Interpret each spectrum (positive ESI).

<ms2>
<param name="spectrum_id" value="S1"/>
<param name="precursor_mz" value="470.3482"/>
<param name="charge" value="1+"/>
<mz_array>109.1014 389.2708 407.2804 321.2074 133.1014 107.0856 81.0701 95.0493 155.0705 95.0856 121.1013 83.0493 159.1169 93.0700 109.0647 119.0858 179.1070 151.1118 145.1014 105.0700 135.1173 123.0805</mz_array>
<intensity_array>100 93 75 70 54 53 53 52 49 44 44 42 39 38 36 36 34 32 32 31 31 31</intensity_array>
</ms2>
Best ion formula, uncertain: C26H48NO6+. Eluted at 608 s.
Peaks:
- 81.0701 = C6H9+
- 83.0493 = C5H7O+
- 93.0700 = C7H9+
- 95.0493 = C6H7O+
- 95.0856 = C7H11+
- 105.0700 = C8H9+
- 107.0856 = C8H11+
- 109.0647 = C7H9O+
- 109.1014 = C8H13+
- 119.0858 = C9H11+
- 121.1013 = C9H13+
- 123.0805 = C8H11O+
- 133.1014 = C10H13+
- 135.1173 = C10H15+
- 145.1014 = C11H13+
- 151.1118 = C10H15O+
- 155.0705 = C8H11O3+
- 159.1169 = C12H15+
- 179.1070 = C11H15O2+
- 407.2804 = C24H39O5+

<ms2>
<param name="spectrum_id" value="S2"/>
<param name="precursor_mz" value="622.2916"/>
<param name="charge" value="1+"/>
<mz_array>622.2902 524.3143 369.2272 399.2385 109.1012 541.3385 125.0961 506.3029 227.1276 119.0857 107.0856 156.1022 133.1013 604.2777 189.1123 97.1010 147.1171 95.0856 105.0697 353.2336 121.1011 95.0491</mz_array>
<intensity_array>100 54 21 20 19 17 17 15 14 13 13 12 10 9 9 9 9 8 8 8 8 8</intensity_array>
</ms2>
Losses from the precursor: H3PO4 to 524.3143. By mass alone: 156.1022 C8H14NO2+, 147.1171 C11H15+, 133.1013 C10H13+, 125.0961 C8H13O+, 121.1011 C9H13+, 119.0857 C9H11+, 109.1012 C8H13+, 107.0856 C8H11+, 105.0697 C8H9+, 97.1010 C7H13+, 95.0856 C7H11+, 95.0491 C6H7O+. No confident formula. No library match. Eluted at 602 s.

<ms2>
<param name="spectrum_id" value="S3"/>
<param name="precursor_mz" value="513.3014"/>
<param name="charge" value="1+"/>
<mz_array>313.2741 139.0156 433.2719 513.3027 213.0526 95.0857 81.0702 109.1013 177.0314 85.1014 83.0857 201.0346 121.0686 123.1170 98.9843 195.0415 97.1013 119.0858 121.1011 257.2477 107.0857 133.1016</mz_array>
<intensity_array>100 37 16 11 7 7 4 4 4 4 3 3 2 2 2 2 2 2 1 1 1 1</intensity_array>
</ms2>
By mass alone: 95.0857 C7H11+. Ranked ion formulas (unconfirmed): C29H46NaO4S+ 0.10. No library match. Eluted at 602 s.

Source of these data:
Source given for the study: Ocean Environmental Samples
Instrument: Q Exactive
Study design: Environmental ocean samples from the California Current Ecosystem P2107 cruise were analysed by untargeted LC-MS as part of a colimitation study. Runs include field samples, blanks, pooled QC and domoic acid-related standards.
Sample metadata: method: Q Exactive
Title: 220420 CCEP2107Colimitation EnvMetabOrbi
